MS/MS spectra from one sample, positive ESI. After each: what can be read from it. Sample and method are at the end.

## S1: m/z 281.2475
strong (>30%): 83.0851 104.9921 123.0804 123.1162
Best ion formula, uncertain: C18H33O2+. The spectrum may be mixed. Retention 4.3 min. Energy setting: 30.
Assigned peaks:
  83.0851: C6H11+
  123.0804: C8H11O+
  123.1162: C9H15+

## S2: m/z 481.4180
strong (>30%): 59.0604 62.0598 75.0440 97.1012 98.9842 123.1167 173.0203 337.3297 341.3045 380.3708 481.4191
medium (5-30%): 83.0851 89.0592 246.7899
Low-mass fragments fit 123.1167 C9H15+, 97.1012 C7H13+, 89.0592 C4H9O2+, 83.0851 C6H11+, 75.0440 C3H7O2+, 62.0598 C2H8NO+, 59.0604 C2H7N2+. Often a marker: 89.0592 (polyethylene glycol unit); isomers are possible. The spectrum may be mixed. Retention 4.3 min. Energy setting: 30.

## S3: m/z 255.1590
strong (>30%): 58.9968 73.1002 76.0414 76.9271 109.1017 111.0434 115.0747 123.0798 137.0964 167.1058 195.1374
Best ion formula, uncertain: C14H23O4+. The spectrum may be mixed. Retention 4.3 min. Energy setting: 30.
Assigned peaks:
  73.1002: C5H13+
  109.1017: C8H13+
  111.0434: C6H7O2+
  115.0747: C6H11O2+
  123.0798: C8H11O+
  137.0964: C9H13O+
  167.1058: C10H15O2+ (C4H8O2 lost)
  195.1374: C12H19O2+ (C2H4O2 lost)

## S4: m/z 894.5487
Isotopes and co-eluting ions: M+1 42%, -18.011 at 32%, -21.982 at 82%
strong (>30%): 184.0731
Best ion formula, uncertain: C48H81NO12P+. This scan alone may not settle the call. Retention 4.3 min. Energy setting: 30.
Assigned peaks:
  184.0731: C5H15NO4P+

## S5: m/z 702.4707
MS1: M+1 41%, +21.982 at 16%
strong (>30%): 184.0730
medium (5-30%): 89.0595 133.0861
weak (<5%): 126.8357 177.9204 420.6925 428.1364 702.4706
A weak lead: PS O-31:3, C37H68NO9P, [M+H]+. This scan alone may not settle the call. Retention 4.3 min. Energy setting: 30.
Assigned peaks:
  184.0730: C5H15NO4P+
  702.4706: C37H69NO9P+ (precursor)

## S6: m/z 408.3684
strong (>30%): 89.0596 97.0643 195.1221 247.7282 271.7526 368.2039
Likely formula C22H46O5 ([M+NH4]+, ion C22H50NO5+). Class: Organooxygen compounds. This scan alone may not settle the call. The spectrum may be mixed. Retention 4.3 min. Energy setting: 30.
Assigned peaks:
  97.0643: C6H9O+
  195.1221: C8H19O5+
Possible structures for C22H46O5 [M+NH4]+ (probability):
  2-[2-[2-(2-tetradecoxyethoxy)ethoxy]ethoxy]ethanol, CCCCCCCCCCCCCCOCCOCCOCCOCCO: 0.24
  something else: 0.76

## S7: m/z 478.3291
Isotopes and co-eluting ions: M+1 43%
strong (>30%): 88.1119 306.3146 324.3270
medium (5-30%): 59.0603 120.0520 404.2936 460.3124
Probably LPE O-19:2, C24H48NO6P, as [M+H]+. Retention 4.3 min. Energy setting: 30.
Assigned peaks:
  88.1119: C5H14N+
  306.3146: C21H40N+

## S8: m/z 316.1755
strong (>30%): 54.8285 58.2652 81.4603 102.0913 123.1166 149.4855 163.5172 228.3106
Best ion formula, uncertain: C15H26NO6+. Some main peaks are unassigned, so the spectrum may be mixed. The spectrum may be mixed. Retention 4.3 min. Energy setting: 30.

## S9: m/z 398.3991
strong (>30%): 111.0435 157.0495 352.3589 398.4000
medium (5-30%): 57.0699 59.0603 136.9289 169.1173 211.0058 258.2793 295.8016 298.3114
Low-mass fragments fit 157.0495 C7H9O4+, 111.0435 C6H7O2+, 59.0603 C2H7N2+, 57.0699 C4H9+. The spectrum may be mixed. Retention 4.4 min. Energy setting: 30.

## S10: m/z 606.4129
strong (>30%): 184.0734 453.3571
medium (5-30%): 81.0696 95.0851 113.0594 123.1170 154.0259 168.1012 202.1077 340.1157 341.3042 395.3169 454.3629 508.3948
Best ion formula, uncertain: C31H61NO8P+. Class: Glycerophospholipids. The spectrum may be mixed. Retention 4.3 min. Energy setting: 30.
Assigned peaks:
  81.0696: C6H9+
  95.0851: C7H11+
  113.0594: C6H9O2+
  123.1170: C9H15+
  154.0259: C3H9NO4P+
  168.1012: C9H14NO2+
  184.0734: C5H15NO4P+
  202.1077: C9H16NO4+
  340.1157: C12H23NO8P+
  341.3042: C21H41O3+
  453.3571: C27H49O5+

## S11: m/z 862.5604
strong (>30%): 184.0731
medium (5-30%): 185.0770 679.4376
Best ion formula, uncertain: C48H81NO10P+. Class: Glycerophospholipids. The spectrum may be mixed. Retention 4.3 min. Energy setting: 30.
Assigned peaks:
  184.0731: C5H15NO4P+
Possible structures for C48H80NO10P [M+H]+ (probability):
  CCCCCC=CCC=CCC=CC=CC(=O)CCCC(=O)OC(COC(=O)CCCCCCCCc1oc(CCCCC)c(C)c1C)COP(=O)([O-])OCC[N+](C)(C)C: 0.04
  CCCCCC=CCC=CCC=CC=CC(=O)CCCC(=O)OC(COC(=O)CCCCCCCCCCc1oc(CCC)c(C)c1C)COP(=O)([O-])OCC[N+](C)(C)C: 0.04
  CCC=CC(O)CC=CC=CCC=CCC=CCCCC(=O)OC(COC(=O)CCCCCCCCc1oc(CCCCC)c(C)c1C)COP(=O)([O-])OCC[N+](C)(C)C: 0.03
  CCCCCC=CCC=CCC=CC=CC(=O)CCCC(=O)OCC(COP(=O)([O-])OCC[N+](C)(C)C)OC(=O)CCCCCCCCc1oc(CCCCC)c(C)c1C: 0.03
  something else: 0.86

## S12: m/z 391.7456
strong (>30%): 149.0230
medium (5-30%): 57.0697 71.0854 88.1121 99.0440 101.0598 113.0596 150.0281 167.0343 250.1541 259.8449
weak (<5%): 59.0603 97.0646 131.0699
Low-mass fragments fit 113.0596 C6H9O2+, 101.0598 C5H9O2+, 99.0440 C5H7O2+, 88.1121 C5H14N+, 71.0854 C5H11+, 57.0697 C4H9+. The spectrum may be mixed. Retention 4.3 min. Energy setting: 30.

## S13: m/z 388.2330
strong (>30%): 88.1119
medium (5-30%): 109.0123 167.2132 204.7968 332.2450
Best ion formula, uncertain: C19H34NO7+. This ion alone may not settle the call. The spectrum may be mixed. Retention 4.3 min. Energy setting: 30.
Assigned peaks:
  88.1119: C5H14N+
  109.0123: C2H5O5+

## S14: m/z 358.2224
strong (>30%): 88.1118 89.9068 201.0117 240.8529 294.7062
Best ion formula, uncertain: C18H32NO6+. This ion alone may not settle the call. The spectrum may be mixed. Retention 4.3 min. Energy setting: 30.

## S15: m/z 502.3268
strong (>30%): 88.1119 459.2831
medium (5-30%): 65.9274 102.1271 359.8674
Probably LPE O-19:1, C24H50NO6P, as [M+Na]+. This ion alone may not settle the call. The spectrum may be mixed. Retention 4.3 min. Energy setting: 30.
Assigned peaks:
  88.1119: C5H14N+
  102.1271: C6H16N+
  459.2831: C22H45NaO6P+ (C2H5N lost)

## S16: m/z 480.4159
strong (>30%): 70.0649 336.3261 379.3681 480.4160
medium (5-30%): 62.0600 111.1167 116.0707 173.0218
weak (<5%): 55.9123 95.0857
Ranked ion formulas (unconfirmed): C28H54N3O3+ (score 0.80, explains 94%). If right, neutral C28H53N3O3, [M+H]+. Under C28H54N3O3+: peaks explained: 379.3681 C24H47N2O+, 336.3261 C22H42NO+, 116.0707 C5H10NO2+, 111.1167 C8H15+, 95.0857 C7H11+, 70.0649 C4H8N+, 62.0600 C2H8NO+. The spectrum may be mixed. Retention 4.3 min. Energy setting: 30.

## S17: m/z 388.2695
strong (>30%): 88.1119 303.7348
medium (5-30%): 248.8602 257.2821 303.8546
Best ion formula, uncertain: C20H38NO6+. This scan alone may not settle the call. The spectrum may be mixed. Retention 4.3 min. Energy setting: 30.

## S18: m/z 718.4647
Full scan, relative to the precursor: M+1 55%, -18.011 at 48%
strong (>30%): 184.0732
A weak lead: PS 31:2, C37H68NO10P, [M+H]+. This scan alone may not settle the call. Retention 4.3 min. Energy setting: 30.
Assigned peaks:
  184.0732: C5H15NO4P+

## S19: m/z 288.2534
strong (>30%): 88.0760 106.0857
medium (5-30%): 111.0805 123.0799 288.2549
Tentatively Lauryl diethanolamide, CCCCCCCCCCCC(=O)N(CCO)CCO or a related isomer (C16H33NO3, [M+H]+). Class: Fatty Acyls. The spectrum may be mixed. Retention 4.3 min. Energy setting: 30.
Assigned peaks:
  88.0760: C4H10NO+
  106.0857: C4H12NO2+
  111.0805: C7H11O+
  123.0799: C8H11O+
  288.2549: C16H34NO3+ (precursor)
Possible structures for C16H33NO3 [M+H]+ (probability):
  Lauryl diethanolamide, CCCCCCCCCCCC(=O)N(CCO)CCO: 0.48
  something else: 0.52

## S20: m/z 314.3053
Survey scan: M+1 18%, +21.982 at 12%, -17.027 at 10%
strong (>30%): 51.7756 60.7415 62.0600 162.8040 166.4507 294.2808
Tentatively Heptadecanoyl Ethanolamide, CCCCCCCCCCCCCCCCC(=O)NCCO or a related isomer (C19H39NO2, [M+H]+). Retention 4.2 min. Energy setting: 30.

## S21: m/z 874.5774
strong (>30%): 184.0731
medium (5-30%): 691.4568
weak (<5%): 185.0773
Tentatively CCCCCCCCC=CCCCCCCCC(=O)OCC(COP(=O)([O-])OCC[N+](C)(C)C)OC(=O)CCCCC(=O)CC1C(O)CC(O)C1C=CC(O)CCCCC or a related isomer (C46H84NO12P, [M+H]+). The spectrum may be mixed. Retention 4.3 min. Energy setting: 30.
Assigned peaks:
  184.0731: C5H15NO4P+

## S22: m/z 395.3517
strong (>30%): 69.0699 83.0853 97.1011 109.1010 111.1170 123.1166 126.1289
Best ion formula, uncertain: C25H47O3+. The spectrum may be mixed. Retention 4.3 min. Energy setting: 30.
Assigned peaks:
  69.0699: C5H9+
  83.0853: C6H11+
  97.1011: C7H13+
  109.1010: C8H13+
  111.1170: C8H15+
  123.1166: C9H15+

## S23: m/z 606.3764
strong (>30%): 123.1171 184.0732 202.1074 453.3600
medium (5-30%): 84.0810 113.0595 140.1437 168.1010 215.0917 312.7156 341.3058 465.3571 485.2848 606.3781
Best ion formula, uncertain: C30H57NO9P+. The call may need more than this one scan. The spectrum may be mixed. Retention 4.3 min. Energy setting: 30.
Assigned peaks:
  84.0810: C5H10N+
  113.0595: C6H9O2+
  123.1171: C9H15+
  140.1437: C9H18N+
  168.1010: C9H14NO2+
  184.0732: C5H15NO4P+
  202.1074: C9H16NO4+
  215.0917: C10H15O5+
  465.3571: C28H49O5+
  606.3781: C30H57NO9P+ (precursor)

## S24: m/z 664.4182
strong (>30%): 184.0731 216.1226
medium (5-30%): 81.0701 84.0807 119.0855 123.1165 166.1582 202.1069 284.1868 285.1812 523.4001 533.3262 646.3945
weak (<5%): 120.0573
Low-mass fragments fit 166.1582 C11H20N+, 123.1165 C9H15+, 119.0855 C9H11+, 84.0807 C5H10N+, 81.0701 C6H9+. The spectrum may be mixed. Retention 4.2 min. Energy setting: 30.

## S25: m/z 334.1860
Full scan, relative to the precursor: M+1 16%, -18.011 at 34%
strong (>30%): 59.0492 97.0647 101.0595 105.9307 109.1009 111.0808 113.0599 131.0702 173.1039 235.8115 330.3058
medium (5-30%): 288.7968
Composition C15H28NO7+; not identified further. This scan alone may not settle the call. Retention 4.3 min. Energy setting: 30.
Assigned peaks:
  59.0492: C3H7O+
  97.0647: C6H9O+
  101.0595: C5H9O2+
  109.1009: C8H13+
  111.0808: C7H11O+
  113.0599: C6H9O2+
  131.0702: C6H11O3+

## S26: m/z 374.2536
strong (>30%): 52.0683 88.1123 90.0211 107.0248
Best ion formula, uncertain: C19H36NO6+. This scan alone may not settle the call. Some main peaks are unassigned, so the spectrum may be mixed. The spectrum may be mixed. Retention 4.3 min. Energy setting: 30.

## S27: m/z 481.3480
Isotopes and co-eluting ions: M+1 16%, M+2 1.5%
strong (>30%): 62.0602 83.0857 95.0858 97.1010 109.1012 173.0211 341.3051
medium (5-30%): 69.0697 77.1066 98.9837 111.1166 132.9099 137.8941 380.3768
Probably LPE O-19:1, C24H50NO6P, as [M+H]+. The selected precursor is its M+1 isotope peak. Retention 4.3 min. Energy setting: 30.

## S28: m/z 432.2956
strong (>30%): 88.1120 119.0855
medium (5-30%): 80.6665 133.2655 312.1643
Best ion formula, uncertain: C22H42NO7+. This scan alone may not settle the call. The spectrum may be mixed. Retention 4.2 min. Energy setting: 30.
Assigned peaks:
  88.1120: C5H14N+
  119.0855: C9H11+

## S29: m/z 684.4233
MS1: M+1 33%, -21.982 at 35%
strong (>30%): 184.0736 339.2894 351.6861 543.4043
Best ion formula, uncertain: C36H63NO9P+. Class: Glycerophospholipids. Retention 4.3 min. Energy setting: 30.
Assigned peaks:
  184.0736: C5H15NO4P+
  339.2894: C21H39O3+
  543.4043: C34H55O5+

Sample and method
Organism: Caenorhabditis elegans
Instrument: Thermo Orbitrap ID-X Tribrid
Medium: NGM plates with OP50, 51 mM NaCl
Method: positive mode lipidomics, C18
Material: whole worms (day 1 adults)
Time: day 1 adult
Genotype: wild type
This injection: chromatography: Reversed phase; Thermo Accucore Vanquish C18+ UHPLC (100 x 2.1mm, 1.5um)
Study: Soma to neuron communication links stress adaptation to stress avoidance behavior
